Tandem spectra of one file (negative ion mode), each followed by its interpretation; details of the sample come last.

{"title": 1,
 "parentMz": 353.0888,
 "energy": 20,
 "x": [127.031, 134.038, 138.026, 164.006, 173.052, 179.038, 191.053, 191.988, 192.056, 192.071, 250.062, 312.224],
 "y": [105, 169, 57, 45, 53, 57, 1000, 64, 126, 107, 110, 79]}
Ion formula C16H17O9-; adduct and structure open. Some main peaks are unassigned, so the spectrum may be mixed. Eluted at 14 s.

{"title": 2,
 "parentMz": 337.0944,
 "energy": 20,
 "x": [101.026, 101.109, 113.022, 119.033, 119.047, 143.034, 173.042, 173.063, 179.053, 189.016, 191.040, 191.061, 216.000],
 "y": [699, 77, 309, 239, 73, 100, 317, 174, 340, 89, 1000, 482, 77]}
Ion formula C16H17O8-; adduct and structure open. A better scan would help confirm this. Some main peaks are unassigned, so the spectrum may be mixed. Eluted at 15 s.

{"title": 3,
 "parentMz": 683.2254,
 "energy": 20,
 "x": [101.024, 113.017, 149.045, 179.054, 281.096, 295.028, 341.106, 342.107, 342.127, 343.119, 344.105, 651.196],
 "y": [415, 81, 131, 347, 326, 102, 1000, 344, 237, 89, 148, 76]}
Tentative formulas, best first: C42H35O9-, score 0.35. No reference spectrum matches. Eluted at 15 s.

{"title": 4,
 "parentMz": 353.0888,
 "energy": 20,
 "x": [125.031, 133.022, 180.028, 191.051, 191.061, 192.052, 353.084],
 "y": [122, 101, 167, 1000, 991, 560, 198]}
Ion formula C16H17O9-; adduct and structure open. A better scan would help confirm this. Some main peaks are unassigned, so the spectrum may be mixed. Eluted at 15 s.

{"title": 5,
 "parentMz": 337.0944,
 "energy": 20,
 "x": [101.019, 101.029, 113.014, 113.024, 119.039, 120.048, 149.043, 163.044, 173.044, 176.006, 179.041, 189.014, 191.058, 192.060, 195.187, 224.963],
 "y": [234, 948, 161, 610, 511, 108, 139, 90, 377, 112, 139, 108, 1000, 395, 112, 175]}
Ion formula C16H17O8-; adduct and structure open. A better scan would help confirm this. Some main peaks are unassigned, so the spectrum may be mixed. Eluted at 15 s.

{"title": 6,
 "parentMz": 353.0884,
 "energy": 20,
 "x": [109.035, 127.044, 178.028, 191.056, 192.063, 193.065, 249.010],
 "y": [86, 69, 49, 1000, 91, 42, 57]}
Tentatively Chlorogenic Acid, O=C(C=Cc1ccc(O)c(O)c1)OC1CC(O)(C(=O)O)CC(O)C1O (C16H18O9, [M-H]-). A better scan would help confirm this. Eluted at 16 s.
Assigned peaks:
- 191.056 C7H11O6- (loss of C9H6O3)
Structure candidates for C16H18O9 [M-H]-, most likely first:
- Chlorogenic Acid, O=C(C=Cc1ccc(O)c(O)c1)OC1CC(O)(C(=O)O)CC(O)C1O: 0.53
- Cryptochlorogenic acid, O=C(C=Cc1ccc(O)c(O)c1)OC1C(O)CC(O)(C(=O)O)CC1O: 0.08
- 1-Caffeoylquinic acid, O=C(C=Cc1ccc(O)c(O)c1)OC1(C(=O)O)CC(O)C(O)C(O)C1: 0.06
- 3-O-caffeoyl-2-(2-propyl)-2-hydroxybutanedioic acid, CC(C)C(O)(C(=O)O)C(OC(=O)C=Cc1ccc(O)c(O)c1)C(=O)O: 0.03
- something else: 0.30

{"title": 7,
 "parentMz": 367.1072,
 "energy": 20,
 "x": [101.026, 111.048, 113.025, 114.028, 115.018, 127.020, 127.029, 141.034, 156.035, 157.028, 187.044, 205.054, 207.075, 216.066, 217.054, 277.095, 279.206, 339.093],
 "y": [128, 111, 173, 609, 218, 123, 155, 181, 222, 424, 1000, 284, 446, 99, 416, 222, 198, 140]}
Precursor loses C6H10O5 to 205.054, C6H12O6 to 187.044. Small ions: 113.025 C5H5O3-. Commonly read as 113.025 (hexuronic acid or hexose fragment), though other structures fit. Formula: undetermined. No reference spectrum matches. Eluted at 16 s.

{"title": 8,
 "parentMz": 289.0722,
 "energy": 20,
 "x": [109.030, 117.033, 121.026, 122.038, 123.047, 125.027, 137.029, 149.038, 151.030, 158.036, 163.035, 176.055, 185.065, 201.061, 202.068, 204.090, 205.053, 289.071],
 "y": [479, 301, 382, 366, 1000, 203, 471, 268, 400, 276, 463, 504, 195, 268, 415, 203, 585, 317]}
C15H13O6-; most likely C15H14O6 as [M-H]-. No structure assigned. Some main peaks are unassigned, so the spectrum may be mixed. Eluted at 17 s.

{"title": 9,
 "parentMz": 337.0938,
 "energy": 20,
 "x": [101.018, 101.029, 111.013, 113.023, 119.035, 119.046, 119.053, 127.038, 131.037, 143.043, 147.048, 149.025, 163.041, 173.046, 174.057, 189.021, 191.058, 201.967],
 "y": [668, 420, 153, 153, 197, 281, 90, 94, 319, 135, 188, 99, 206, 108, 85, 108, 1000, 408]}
Ion formula C16H17O8-; adduct and structure open. A better scan would help confirm this. Some main peaks are unassigned, so the spectrum may be mixed. Eluted at 17 s.

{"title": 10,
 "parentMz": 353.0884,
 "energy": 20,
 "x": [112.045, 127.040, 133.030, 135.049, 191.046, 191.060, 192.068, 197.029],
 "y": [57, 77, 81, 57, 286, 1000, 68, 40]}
Ion formula C16H17O9-; adduct and structure open. A better scan would help confirm this. Some main peaks are unassigned, so the spectrum may be mixed. Eluted at 17 s.

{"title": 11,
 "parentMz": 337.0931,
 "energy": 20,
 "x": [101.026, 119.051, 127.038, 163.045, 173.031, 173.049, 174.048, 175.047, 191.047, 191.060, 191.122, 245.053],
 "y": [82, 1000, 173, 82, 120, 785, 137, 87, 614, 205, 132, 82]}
C16H17O8-; most likely C16H18O8 as [M-H]-. No structure assigned. Some main peaks are unassigned, so the spectrum may be mixed. Eluted at 18 s.

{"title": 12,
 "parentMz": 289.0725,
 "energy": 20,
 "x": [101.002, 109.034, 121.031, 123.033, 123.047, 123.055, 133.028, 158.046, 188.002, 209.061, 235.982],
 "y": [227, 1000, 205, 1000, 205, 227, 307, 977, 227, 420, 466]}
Ion formula C15H13O6-; adduct and structure open. A better scan would help confirm this. Some main peaks are unassigned, so the spectrum may be mixed. Eluted at 19 s.

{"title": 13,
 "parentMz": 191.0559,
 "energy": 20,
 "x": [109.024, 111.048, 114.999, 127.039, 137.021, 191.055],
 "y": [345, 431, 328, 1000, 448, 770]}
Ion formula C7H11O6-; adduct and structure open. Possibly formed in the source. Eluted at 20 s.

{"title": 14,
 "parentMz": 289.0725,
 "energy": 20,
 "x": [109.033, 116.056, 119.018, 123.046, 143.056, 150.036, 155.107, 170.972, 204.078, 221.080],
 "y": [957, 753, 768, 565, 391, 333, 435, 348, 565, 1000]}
Ion formula C15H13O6-; adduct and structure open. A better scan would help confirm this. Some main peaks are unassigned, so the spectrum may be mixed. Eluted at 20 s.

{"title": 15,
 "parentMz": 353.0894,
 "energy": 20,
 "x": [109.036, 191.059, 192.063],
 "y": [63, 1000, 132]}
Ion formula C16H17O9-; adduct and structure open. A better scan would help confirm this. Some main peaks are unassigned, so the spectrum may be mixed. Eluted at 20 s.

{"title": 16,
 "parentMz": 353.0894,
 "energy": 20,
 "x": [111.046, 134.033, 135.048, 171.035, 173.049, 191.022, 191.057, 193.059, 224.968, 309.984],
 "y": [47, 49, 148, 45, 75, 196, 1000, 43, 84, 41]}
Tentatively Chlorogenic Acid, O=C(C=Cc1ccc(O)c(O)c1)OC1CC(O)(C(=O)O)CC(O)C1O or a related isomer (C16H18O9, [M-H]-). Eluted at 21 s.
Assigned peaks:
- 191.057 C7H11O6- (loss of C9H6O3)
- 191.022 C6H7O7- (loss of C10H10O2)
- 111.046 C6H7O2-
Structure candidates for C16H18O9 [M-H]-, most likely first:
- Chlorogenic Acid, O=C(C=Cc1ccc(O)c(O)c1)OC1CC(O)(C(=O)O)CC(O)C1O: 0.34
- O=C(C=Cc1ccc(O)c(O)c1)OC1CC(O)CC(O)(C(=O)O)C1O: 0.04
- Cryptochlorogenic acid, O=C(C=Cc1ccc(O)c(O)c1)OC1C(O)CC(O)(C(=O)O)CC1O: 0.03
- something else: 0.59

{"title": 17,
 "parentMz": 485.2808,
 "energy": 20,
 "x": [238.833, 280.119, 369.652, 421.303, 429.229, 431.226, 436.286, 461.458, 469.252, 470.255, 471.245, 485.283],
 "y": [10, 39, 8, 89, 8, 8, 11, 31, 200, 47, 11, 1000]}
Ion formula probably C29H42O4P-. The call may need more than this one scan. Eluted at 108 s.

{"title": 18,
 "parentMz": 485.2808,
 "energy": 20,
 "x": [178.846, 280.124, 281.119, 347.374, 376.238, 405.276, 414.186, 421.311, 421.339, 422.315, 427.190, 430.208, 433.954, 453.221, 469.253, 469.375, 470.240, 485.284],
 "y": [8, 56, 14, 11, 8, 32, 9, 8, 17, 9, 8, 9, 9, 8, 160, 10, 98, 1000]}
Ion formula probably C29H42O4P-. The call may need more than this one scan. Eluted at 108 s.
Assigned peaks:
- 485.284 C29H42O4P- (precursor)
- 469.253 C28H38O4P- (loss of CH4)
Structure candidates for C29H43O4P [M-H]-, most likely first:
- CC(C)(C)c1cc2c(c(C(C)(C)C)c1)OP(=O)(O)Oc1c(cc(C(C)(C)C)cc1C(C)(C)C)C2: 0.39
- something else: 0.61

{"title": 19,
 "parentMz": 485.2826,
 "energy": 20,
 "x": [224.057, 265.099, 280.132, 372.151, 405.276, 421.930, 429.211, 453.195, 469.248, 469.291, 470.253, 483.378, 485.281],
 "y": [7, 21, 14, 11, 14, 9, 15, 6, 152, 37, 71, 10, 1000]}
Ion formula probably C29H42O4P-. The call may need more than this one scan. Eluted at 108 s.
Assigned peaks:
- 485.281 C29H42O4P- (precursor)
- 469.248 C28H38O4P- (loss of CH4)
- 265.099 C14H18O3P-
Structure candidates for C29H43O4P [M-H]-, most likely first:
- CC(C)(C)c1cc2c(c(C(C)(C)C)c1)OP(=O)(O)Oc1c(cc(C(C)(C)C)cc1C(C)(C)C)C2: 0.39
- something else: 0.61

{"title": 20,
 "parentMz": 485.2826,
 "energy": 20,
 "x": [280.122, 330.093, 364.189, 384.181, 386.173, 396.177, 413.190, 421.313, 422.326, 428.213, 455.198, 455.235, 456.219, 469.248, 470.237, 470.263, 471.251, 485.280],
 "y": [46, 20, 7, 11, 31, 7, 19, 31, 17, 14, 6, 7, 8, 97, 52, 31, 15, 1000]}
Ion formula probably C22H45O9S-. The call may need more than this one scan. Eluted at 108 s.

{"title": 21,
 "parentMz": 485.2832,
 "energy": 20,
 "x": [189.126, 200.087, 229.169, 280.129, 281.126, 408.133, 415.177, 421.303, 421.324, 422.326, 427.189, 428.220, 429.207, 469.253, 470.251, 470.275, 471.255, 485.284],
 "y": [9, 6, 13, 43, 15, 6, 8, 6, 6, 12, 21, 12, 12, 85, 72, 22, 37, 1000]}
Ion formula probably C29H42O4P-. The call may need more than this one scan. Eluted at 109 s.

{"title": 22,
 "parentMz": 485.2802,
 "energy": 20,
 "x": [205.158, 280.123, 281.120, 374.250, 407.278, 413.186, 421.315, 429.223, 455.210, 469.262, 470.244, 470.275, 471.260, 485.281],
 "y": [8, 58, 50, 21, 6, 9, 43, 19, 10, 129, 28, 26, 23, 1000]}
Tentative formulas, best first: C31H37N2O3-, score 0.39. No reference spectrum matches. Eluted at 109 s.

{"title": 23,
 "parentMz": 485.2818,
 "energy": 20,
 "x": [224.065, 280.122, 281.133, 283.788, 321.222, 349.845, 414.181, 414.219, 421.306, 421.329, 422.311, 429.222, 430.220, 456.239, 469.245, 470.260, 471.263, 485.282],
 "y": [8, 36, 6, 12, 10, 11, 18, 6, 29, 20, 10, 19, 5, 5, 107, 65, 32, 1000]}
Precursor loses C4H8 to 429.222. Tentative formulas, best first: C31H37N2O3-, score 0.22. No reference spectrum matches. Eluted at 110 s.

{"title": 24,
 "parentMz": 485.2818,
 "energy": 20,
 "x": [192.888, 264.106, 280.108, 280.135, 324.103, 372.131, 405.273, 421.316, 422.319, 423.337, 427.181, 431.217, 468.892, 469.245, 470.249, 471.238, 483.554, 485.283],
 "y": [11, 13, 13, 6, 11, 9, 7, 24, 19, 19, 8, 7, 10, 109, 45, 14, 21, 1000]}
Ion formula probably C29H42O4P-. The call may need more than this one scan. Eluted at 110 s.

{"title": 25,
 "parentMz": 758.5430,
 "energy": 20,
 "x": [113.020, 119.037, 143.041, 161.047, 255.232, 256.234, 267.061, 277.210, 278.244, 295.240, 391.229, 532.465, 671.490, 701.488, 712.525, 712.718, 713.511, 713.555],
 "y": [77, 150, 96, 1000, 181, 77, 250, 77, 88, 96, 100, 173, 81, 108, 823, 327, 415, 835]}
Ion formula C41H76NO11-; adduct and structure open. A better scan would help confirm this. Eluted at 226 s.
Assigned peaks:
- 701.488 C38H69O11- (loss of C3H7N)
- 391.229 C26H31O3-
- 295.240 C22H31-
- 255.232 C16H31O2-
- 161.047 C6H9O5-
- 119.037 C4H7O4-

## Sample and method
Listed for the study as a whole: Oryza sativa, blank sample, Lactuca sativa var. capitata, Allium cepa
Acquired on: Waters Xevo G2 Q-Tof
Run details: organism: Malus domestica; tissue: fruit storage parenchyma(fruit flesh)
Data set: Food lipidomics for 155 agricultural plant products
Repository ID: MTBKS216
